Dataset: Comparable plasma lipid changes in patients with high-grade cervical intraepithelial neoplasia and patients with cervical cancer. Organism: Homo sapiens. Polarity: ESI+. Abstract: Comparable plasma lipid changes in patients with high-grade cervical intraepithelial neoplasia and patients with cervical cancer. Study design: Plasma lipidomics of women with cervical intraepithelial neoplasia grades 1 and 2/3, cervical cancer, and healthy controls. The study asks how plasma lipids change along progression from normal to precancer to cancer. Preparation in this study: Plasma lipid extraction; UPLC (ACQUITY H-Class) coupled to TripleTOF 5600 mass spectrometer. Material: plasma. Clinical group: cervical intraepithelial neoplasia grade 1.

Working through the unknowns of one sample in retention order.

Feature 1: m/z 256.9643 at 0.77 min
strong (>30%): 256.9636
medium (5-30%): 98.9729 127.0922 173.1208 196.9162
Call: Reads as inorganic or metal-containing ion. (p = 0.65)

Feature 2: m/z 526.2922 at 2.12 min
strong (>30%): 385.2694 385.2749 [C25H37O3+ loss of C2H8NO4P] 526.2934 [C27H45NO7P+ precursor]
medium (5-30%): 385.2639 385.2860 [C22H42O3P+ loss of C5H3NO4] 509.4076
Call: Tentative composition C27H45NO7P+. Class: Glycerophospholipids. (p = 0.77)

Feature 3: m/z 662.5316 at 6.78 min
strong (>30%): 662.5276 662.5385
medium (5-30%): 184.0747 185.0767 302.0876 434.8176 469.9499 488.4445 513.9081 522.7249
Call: Tentative composition C36H74N2O6P+. The selected precursor is its M+1 isotope peak.

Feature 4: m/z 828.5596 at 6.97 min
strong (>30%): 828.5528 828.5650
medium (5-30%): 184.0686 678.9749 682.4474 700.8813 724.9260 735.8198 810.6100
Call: Tentative composition C48H79NO8P+.

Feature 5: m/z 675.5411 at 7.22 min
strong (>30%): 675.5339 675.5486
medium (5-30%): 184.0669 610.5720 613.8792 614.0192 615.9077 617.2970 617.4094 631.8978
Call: Tentative composition C37H76N2O6P+. A better scan would help confirm this.

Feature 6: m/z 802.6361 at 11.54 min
strong (>30%): 802.6346 [C45H89NO8P+ precursor] 802.6467
medium (5-30%): 184.0717 [C5H15NO4P+] 603.5206 744.6054 790.5519 790.6194
Call: Ion C45H89NO8P+, likely [M+H]+ of C45H88NO8P; structure open. (p = 0.74)

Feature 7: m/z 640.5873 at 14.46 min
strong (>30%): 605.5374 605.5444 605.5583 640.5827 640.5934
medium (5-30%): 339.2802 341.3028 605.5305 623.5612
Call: The ion is C39H78NO5+.

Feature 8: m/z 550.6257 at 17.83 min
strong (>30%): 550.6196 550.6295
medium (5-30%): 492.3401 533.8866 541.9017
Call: Reads as inorganic or metal-containing ion. (p = 0.65)
